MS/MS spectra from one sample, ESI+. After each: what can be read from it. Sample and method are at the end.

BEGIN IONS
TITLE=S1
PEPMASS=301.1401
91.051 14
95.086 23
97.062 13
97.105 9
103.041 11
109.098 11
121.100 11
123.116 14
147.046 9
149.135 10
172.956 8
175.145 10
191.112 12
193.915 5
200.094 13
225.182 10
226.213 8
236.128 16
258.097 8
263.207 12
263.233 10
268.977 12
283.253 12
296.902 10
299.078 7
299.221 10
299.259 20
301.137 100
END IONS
By mass alone: 123.116 C9H15+, 121.100 C9H13+, 95.086 C7H11+. RT = 8.4 min

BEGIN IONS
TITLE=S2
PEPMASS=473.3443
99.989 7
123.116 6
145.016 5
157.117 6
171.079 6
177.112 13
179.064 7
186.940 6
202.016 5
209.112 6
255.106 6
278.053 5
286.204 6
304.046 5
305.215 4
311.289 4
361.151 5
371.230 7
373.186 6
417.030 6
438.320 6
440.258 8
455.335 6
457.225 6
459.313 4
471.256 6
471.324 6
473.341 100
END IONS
By mass alone: 123.116 C9H15+. RT = 8.4 min

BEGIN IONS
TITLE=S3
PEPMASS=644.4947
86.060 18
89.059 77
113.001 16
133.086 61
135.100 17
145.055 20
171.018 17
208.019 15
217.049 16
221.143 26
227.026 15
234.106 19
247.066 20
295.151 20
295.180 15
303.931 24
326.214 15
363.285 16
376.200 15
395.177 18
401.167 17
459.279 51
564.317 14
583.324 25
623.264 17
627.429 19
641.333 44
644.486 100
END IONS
By mass alone: 89.059 C4H9O2+, 86.060 C4H8NO+. RT = 8.5 min

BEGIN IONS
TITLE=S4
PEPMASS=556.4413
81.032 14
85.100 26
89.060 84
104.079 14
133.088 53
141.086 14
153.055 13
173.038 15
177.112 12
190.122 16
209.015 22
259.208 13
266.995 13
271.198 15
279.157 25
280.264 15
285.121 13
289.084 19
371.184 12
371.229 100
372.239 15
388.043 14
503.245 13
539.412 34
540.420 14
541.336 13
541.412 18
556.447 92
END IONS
Neutral losses: NH3 to 539.412. By mass alone: 153.055 C8H9O3+, 89.060 C4H9O2+, 85.100 C6H13+. RT = 8.5 min

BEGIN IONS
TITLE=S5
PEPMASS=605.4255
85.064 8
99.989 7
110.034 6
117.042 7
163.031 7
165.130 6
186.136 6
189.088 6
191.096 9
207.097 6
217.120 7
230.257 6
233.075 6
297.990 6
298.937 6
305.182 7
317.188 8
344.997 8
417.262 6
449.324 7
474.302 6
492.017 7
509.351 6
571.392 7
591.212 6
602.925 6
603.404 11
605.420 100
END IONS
The ion is C30H62NaO10+. This ion alone may not settle the call. RT = 8.5 min

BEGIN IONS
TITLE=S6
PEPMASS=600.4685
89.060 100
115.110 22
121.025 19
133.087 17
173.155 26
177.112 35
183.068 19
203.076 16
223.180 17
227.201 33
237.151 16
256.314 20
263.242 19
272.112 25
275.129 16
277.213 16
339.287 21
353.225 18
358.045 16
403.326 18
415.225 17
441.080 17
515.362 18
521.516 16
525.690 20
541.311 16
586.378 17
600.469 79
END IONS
Tentatively Polidocanol, CCCCCCCCCCCCOCCOCCOCCOCCOCCOCCOCCOCCOCCO or a related isomer (C30H62O10, [M+NH4]+). RT = 8.5 min

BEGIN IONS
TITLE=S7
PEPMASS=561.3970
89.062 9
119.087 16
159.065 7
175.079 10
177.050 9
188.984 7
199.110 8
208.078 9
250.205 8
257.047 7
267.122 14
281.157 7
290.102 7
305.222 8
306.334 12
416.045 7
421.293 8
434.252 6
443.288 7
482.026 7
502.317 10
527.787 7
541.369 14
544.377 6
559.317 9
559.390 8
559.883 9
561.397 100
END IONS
Best ion formula, uncertain: C28H58NaO9+. This ion alone may not settle the call. RT = 8.6 min

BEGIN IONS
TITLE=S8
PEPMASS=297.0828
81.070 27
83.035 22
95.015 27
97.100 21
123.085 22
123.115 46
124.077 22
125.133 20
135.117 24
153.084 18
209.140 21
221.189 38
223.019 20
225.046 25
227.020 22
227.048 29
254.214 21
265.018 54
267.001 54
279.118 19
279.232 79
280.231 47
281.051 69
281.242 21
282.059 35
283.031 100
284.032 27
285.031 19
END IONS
By mass alone: 81.070 C6H9+. RT = 8.6 min

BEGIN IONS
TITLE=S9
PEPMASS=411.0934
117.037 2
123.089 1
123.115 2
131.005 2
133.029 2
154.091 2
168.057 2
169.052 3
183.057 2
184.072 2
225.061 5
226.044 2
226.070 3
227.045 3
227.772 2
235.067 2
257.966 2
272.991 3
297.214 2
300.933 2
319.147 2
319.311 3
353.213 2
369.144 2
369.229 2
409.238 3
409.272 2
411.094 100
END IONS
Best ion formula, uncertain: C20H15F3N2NaO3+. This ion alone may not settle the call. RT = 8.6 min

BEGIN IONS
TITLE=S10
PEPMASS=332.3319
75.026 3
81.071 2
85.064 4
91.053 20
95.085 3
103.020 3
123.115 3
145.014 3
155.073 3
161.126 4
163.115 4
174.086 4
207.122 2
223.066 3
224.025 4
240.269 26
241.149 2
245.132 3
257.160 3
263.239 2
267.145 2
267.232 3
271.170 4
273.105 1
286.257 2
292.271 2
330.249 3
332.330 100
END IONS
Tentatively Benzyl-dimethyl-tetradecylammonium, CCCCCCCCCCCCCC[N+](C)(C)Cc1ccccc1 or a related isomer (C23H42N, [M]+). RT = 8.6 min

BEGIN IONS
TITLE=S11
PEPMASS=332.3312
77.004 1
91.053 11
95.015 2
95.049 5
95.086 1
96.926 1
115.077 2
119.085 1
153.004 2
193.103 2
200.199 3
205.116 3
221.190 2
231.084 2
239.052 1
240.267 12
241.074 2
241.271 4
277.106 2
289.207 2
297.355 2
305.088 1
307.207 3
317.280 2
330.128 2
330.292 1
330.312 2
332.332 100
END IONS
Best ion formula, uncertain: C23H42N+. RT = 8.6 min

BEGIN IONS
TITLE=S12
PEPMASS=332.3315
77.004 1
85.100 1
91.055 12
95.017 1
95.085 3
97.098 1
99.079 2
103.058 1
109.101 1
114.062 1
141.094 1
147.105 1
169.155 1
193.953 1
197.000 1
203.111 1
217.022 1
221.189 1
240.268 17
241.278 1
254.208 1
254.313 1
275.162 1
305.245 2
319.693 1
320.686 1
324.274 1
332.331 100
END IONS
Tentatively Benzyl-dimethyl-tetradecylammonium, CCCCCCCCCCCCCC[N+](C)(C)Cc1ccccc1 or a related isomer (C23H42N, [M]+). Likely class: Benzene and substituted derivatives. Estimated probability 0.62. RT = 8.6 min.
Candidates, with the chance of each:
Benzyl-dimethyl-tetradecylammonium, CCCCCCCCCCCCCC[N+](C)(C)Cc1ccccc1 as [M]+, p=0.62
Piptamine(antibiotic), CCCCCCCCCCCCCCCN(C)Cc1ccccc1 as [M+H]+, p=0.06
N-benzylhexadecan-1-amine, CCCCCCCCCCCCCCCCNCc1ccccc1 as [M+H]+, p=0.04
something else, p=0.28
Annotated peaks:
332.331 = C23H42N+ (precursor)
240.268 = C16H34N+
109.101 = C8H13+
95.085 = C7H11+
91.055 = C7H7+

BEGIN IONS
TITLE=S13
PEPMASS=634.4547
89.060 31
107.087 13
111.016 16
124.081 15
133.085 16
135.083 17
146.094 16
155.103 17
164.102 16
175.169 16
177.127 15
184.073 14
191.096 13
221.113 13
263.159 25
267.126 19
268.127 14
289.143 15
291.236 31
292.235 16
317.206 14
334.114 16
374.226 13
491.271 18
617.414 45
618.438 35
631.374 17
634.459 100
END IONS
By mass alone: 89.060 C4H9O2+. RT = 8.7 min

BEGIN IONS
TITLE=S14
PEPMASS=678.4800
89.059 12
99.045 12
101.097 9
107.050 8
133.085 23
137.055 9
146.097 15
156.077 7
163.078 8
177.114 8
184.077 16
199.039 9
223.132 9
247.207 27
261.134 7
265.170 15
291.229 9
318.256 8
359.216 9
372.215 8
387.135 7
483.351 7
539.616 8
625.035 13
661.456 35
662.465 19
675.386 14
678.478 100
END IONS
By mass alone: 101.097 C6H13O+, 89.059 C4H9O2+. RT = 8.7 min

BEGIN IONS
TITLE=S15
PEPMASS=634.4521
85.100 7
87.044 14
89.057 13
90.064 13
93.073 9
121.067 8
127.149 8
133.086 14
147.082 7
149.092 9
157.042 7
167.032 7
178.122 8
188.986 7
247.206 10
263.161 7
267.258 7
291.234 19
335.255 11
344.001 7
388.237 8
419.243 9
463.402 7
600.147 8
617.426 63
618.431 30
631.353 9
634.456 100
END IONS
Tentatively Nonoxynol-9, CCCCCCCCCc1ccc(OCCOCCOCCOCCOCCOCCOCCOCCOCCO)cc1 (C33H60O10, [M+NH4]+). RT = 8.7 min

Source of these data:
MS platform: maXis 4G
Run details: run type: blank
Data set: Nobel twin study blood plasma
